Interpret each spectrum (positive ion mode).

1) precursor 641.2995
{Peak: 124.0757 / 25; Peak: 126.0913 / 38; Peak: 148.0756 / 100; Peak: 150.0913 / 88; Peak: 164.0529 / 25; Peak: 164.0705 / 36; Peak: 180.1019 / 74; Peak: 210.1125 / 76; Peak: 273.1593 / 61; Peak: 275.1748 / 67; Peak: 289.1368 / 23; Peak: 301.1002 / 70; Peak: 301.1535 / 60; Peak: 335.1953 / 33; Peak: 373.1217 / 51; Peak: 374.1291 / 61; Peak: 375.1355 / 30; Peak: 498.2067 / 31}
Unknown. Observed at 228 s.

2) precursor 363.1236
{Peak: 57.0703 / 1 C4H9+; Peak: 99.0440 / 2 C5H7O2+; Peak: 102.9824 / 1 CH4NaO2S+; Peak: 133.1011 / 1 C10H13+; Peak: 165.0908 / 2 C10H13O2+ (C7H11NaO3S lost); Peak: 167.0703 / 1 C9H11O3+ (C8H13NaO2S lost); Peak: 215.1431 / 2 C15H19O+ (C2H5NaO4S lost); Peak: 227.1063 / 1; Peak: 237.1638 / 4; Peak: 243.1377 / 5; Peak: 244.1415 / 1; Peak: 261.1481 / 9 C16H21O3+ (CH3NaO2S lost); Peak: 262.1516 / 2; Peak: 283.1300 / 20 C16H20NaO3+ (CH4O2S lost); Peak: 283.1684 / 14 C17H24NaO2+ (SO3 lost); Peak: 284.1331 / 4; Peak: 329.1743 / 4; Peak: 363.1236 / 100 precursor}
Ion C17H24NaO5S+, likely [M+Na]+ of C17H24O5S; structure open. Another ion of the same compound would help confirm this. (p = 0.89). Observed at 229 s.

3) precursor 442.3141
{Peak: 55.0547 / 49 C4H7+; Peak: 81.0700 / 36 C6H9+; Peak: 83.0857 / 71 C6H11+; Peak: 95.0855 / 44 C7H11+; Peak: 107.0854 / 31 C8H11+; Peak: 109.1011 / 37 C8H13+; Peak: 121.1012 / 26; Peak: 126.0913 / 100; Peak: 145.1010 / 24 C11H13+; Peak: 147.1166 / 30 C11H15+; Peak: 159.1169 / 24 C12H15+; Peak: 272.1279 / 48; Peak: 335.2365 / 23; Peak: 353.2476 / 56 C24H33O2+ (H11NO4 lost); Peak: 371.2582 / 42 C24H35O3+ (H9NO3 lost); Peak: 389.2690 / 70 C24H37O4+ (2 H2O + NH3 lost); Peak: 390.2716 / 23; Peak: 425.3103 / 23}
Tentative composition C24H44NO6+. (p = 0.83). Observed at 231 s.

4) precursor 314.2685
{Peak: 95.0855 / 5 C7H11+; Peak: 114.1277 / 100 C7H16N+; Peak: 115.1311 / 7; Peak: 209.1326 / 9; Peak: 251.1792 / 11; Peak: 269.1897 / 11}
Tentative composition C18H36NO3+. (p = 0.53). Observed at 231 s.

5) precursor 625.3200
{Peak: 83.0857 / 32 C6H11+; Peak: 124.0759 / 28 C7H10NO+; Peak: 126.0915 / 44 C7H12NO+; Peak: 150.0916 / 28 C9H12NO+; Peak: 166.0862 / 22 C9H12NO2+; Peak: 180.1017 / 65 C10H14NO2+; Peak: 196.0965 / 29 C10H14NO3+; Peak: 301.1533 / 47 C17H21N2O3+; Peak: 302.1582 / 23; Peak: 303.1687 / 26 C17H23N2O3+; Peak: 315.1330 / 44 C17H19N2O4+; Peak: 333.1458 / 100 C17H21N2O5+; Peak: 344.1736 / 33; Peak: 377.1710 / 27 C19H25N2O6+; Peak: 464.2172 / 25 C26H30N3O5+ (C7H15NO3 lost); Peak: 482.2293 / 26 C26H32N3O6+ (C7H13NO2 lost); Peak: 500.2350 / 51; Peak: 625.3213 / 27 precursor}
Ion C33H45N4O8+, likely [M+H]+ of C33H44N4O8; structure open. This scan alone may not settle the call. (p = 0.85). Observed at 232 s.

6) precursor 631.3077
{Peak: 81.0700 / 8 C6H9+; Peak: 147.0654 / 6 C6H11O4+; Peak: 148.0735 / 8 C7H11NNaO+; Peak: 159.1169 / 8 C12H15+; Peak: 161.1327 / 6 C12H17+; Peak: 171.0654 / 6 C8H11O4+; Peak: 180.1021 / 9 C10H14NO2+; Peak: 295.1411 / 20; Peak: 297.1553 / 6 C13H21N4O4+; Peak: 313.1515 / 100; Peak: 314.1551 / 20; Peak: 315.1672 / 70; Peak: 316.1713 / 11; Peak: 339.1313 / 9; Peak: 355.2632 / 19 C24H35O2+; Peak: 381.1411 / 8; Peak: 447.2414 / 5; Peak: 631.3096 / 24 precursor}
Tentative composition C33H44N4NaO7+. (p = 0.63). Observed at 233 s.

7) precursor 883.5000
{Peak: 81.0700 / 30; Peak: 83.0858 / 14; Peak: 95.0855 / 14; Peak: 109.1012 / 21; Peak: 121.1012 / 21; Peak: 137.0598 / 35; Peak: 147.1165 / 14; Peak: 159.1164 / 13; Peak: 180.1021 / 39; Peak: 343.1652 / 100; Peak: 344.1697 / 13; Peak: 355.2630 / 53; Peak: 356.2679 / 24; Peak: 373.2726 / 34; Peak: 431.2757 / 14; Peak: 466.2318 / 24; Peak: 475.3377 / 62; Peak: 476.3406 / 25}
Small ions: 159.1164 C12H15+, 147.1165 C11H15+, 109.1012 C8H13+, 95.0855 C7H11+, 83.0858 C6H11+, 81.0700 C6H9+. Observed at 234 s.

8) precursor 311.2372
{Peak: 67.0546 / 19 C5H7+; Peak: 81.0700 / 36 C6H9+; Peak: 93.0700 / 25 C7H9+; Peak: 95.0855 / 36 C7H11+; Peak: 107.0854 / 30 C8H11+; Peak: 109.1012 / 30 C8H13+; Peak: 119.0855 / 20 C9H11+ (C13H20O lost); Peak: 121.1011 / 23; Peak: 133.1012 / 23 C10H13+ (C12H18O lost); Peak: 145.1010 / 26 C11H13+ (C11H18O lost); Peak: 147.1169 / 24 C11H15+ (C11H16O lost); Peak: 159.1171 / 23 C12H15+ (C10H16O lost); Peak: 217.1590 / 46 C15H21O+ (C7H10 lost); Peak: 253.1948 / 69 C19H25+ (C3H6O lost); Peak: 275.2003 / 32; Peak: 292.1267 / 21; Peak: 293.2253 / 24 C22H29+ (H2O lost); Peak: 311.2361 / 100 precursor}
Tentative composition C22H31O+. This scan alone may not settle the call. (p = 0.77). Observed at 234 s.

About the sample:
Organism or sample type: Rattus norvegicus
Mass spectrometer: Q Exactive
Material: feces
Data set: ONR RatStudy
